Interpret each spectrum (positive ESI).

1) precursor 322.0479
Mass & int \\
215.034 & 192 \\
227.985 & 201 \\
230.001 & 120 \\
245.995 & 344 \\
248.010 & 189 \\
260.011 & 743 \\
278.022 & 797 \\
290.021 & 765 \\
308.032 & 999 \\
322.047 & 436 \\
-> Losses from the precursor: CH4O to 290.021. Ranked ion formulas (unconfirmed): C13H12N3O5S+ (score 0.42, explains 97%). Eluted at 112 s.

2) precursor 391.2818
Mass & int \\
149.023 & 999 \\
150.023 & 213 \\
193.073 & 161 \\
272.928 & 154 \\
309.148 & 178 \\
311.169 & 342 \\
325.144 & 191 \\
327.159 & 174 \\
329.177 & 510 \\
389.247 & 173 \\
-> Ion formula probably C24H39O4+. This scan alone may not settle the call. Some main peaks are unassigned, so the spectrum may be mixed. Eluted at 141 s.

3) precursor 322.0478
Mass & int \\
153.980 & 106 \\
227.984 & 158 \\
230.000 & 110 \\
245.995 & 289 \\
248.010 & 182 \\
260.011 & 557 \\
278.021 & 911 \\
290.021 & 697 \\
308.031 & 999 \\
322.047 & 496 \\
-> Losses from the precursor: CH4O to 290.021. Ranked ion formulas (unconfirmed): C13H12N3O5S+ (score 0.39, explains 92%). Eluted at 142 s.

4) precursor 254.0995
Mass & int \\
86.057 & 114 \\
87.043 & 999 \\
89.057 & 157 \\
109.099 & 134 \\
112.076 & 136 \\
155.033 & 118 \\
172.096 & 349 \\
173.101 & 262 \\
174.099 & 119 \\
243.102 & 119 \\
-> Ion formula probably C10H17NNaO5+. Confidence 0.58. Eluted at 177 s.
Assigned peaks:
87.043: C4H7O2+
112.076: C6H10NO+
Ranked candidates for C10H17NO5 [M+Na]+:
2-[acetyl(2-acetyloxyethyl)amino]ethyl acetate, CC(=O)OCCN(CCOC(C)=O)C(C)=O 0.38
something else 0.62

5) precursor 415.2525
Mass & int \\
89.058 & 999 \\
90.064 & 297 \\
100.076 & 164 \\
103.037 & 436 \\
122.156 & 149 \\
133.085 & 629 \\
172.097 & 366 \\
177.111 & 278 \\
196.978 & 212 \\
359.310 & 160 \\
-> [M+H]+ of C18H38O10, probably Nonaethylene glycol, OCCOCCOCCOCCOCCOCCOCCOCCOCCO. Some main peaks are unassigned, so the spectrum may be mixed. Eluted at 189 s.

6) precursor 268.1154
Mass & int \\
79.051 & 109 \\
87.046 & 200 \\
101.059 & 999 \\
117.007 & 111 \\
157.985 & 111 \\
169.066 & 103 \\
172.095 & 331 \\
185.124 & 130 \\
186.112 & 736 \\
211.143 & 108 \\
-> By mass alone: 87.046 C4H7O2+. Eluted at 210 s.

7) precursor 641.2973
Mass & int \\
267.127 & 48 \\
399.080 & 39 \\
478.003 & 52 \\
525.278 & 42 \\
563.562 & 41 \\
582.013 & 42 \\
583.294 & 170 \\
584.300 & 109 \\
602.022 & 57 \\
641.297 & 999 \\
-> Ion formula probably C34H42N4NaO7+. Another ion of the same compound would help confirm this. Confidence 0.64. Eluted at 214 s.
Assigned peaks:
267.127: C15H15N4O+
399.080: C22H16NaO6+
641.297: C34H42N4NaO7+ precursor

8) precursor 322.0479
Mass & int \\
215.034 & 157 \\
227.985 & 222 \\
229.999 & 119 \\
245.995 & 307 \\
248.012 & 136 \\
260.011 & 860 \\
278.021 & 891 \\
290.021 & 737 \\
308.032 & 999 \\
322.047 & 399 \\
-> Losses from the precursor: CH4O to 290.021. Ranked ion formulas (unconfirmed): C13H12N3O5S+ (score 0.34, explains 96%). Eluted at 272 s.

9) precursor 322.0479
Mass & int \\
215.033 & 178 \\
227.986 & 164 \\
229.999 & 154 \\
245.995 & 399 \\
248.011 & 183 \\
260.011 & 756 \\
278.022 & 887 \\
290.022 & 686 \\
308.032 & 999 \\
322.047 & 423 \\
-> Losses from the precursor: CH4O to 290.022. Ranked ion formulas (unconfirmed): C13H12N3O5S+ (score 0.51, explains 92%). The first would be C13H11N3O5S as [M+H]+. Under C13H12N3O5S+: main product ions: 308.032 C12H10N3O5S+, 290.022 C12H8N3O4S+, 278.022 C11H8N3O4S+, 260.011 C11H6N3O3S+, 248.011 C10H6N3O3S+, 215.033 C12H7O4+. Eluted at 336 s.

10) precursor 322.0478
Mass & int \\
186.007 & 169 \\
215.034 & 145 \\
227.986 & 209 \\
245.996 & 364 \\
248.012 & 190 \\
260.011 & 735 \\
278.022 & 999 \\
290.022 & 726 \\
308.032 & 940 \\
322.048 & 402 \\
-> Losses from the precursor: CH4O to 290.022. Ranked ion formulas (unconfirmed): C15H13ClNO5+ (score 0.19, explains 97%). Eluted at 366 s.

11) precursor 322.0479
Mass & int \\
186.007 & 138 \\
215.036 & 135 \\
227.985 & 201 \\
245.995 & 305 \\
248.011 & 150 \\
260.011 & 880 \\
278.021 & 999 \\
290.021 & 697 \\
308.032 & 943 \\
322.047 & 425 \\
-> Losses from the precursor: CH4O to 290.021. Ranked ion formulas (unconfirmed): C13H12N3O5S+ (score 0.40, explains 91%); C15H13ClNO5+ (score 0.08, explains 88%). Eluted at 431 s.

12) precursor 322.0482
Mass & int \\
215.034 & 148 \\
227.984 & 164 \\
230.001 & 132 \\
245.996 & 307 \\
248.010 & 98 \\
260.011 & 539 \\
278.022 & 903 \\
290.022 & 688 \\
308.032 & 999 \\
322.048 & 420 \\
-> Losses from the precursor: CH4O to 290.022. Ranked ion formulas (unconfirmed): C13H12N3O5S+ (score 0.54, explains 97%). The first would be C13H11N3O5S as [M+H]+. Under C13H12N3O5S+: main product ions: 308.032 C12H10N3O5S+, 290.022 C12H8N3O4S+, 278.022 C11H8N3O4S+, 260.011 C11H6N3O3S+, 248.010 C10H6N3O3S+, 215.034 C12H7O4+. Eluted at 464 s.

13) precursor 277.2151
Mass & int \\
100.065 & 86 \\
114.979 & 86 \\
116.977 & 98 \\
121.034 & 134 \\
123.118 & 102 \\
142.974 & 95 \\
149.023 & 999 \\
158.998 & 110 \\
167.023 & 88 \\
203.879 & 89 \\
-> By mass alone: 123.118 C9H15+. Eluted at 505 s.

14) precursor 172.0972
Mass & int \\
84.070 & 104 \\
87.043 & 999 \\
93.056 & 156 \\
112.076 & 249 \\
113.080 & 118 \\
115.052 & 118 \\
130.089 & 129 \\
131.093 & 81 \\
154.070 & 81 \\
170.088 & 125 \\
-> Ion C8H14NO3+, likely [M+H]+ of C8H13NO3; structure open. This scan alone may not settle the call. Confidence 0.80. Eluted at 626 s.
Assigned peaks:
87.043: C4H7O2+ loss of C4H7NO
93.056: C3H9O3+ loss of C5H5N
112.076: C6H10NO+ loss of C2H4O2

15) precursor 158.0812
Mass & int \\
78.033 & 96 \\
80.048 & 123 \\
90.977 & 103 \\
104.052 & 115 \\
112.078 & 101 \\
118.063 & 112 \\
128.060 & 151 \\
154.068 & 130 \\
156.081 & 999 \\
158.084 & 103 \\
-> Ion formula probably C7H12NO3+. Some main peaks are unassigned, so the spectrum may be mixed. Eluted at 634 s.

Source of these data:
Source given for the study: environmental samples
Instrument: maXis
Preparation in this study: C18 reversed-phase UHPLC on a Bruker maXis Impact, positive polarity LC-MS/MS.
Material: bacterial isolate
Setting: cave
Title: Cave Bacteria Metabolic Profiling
MassIVE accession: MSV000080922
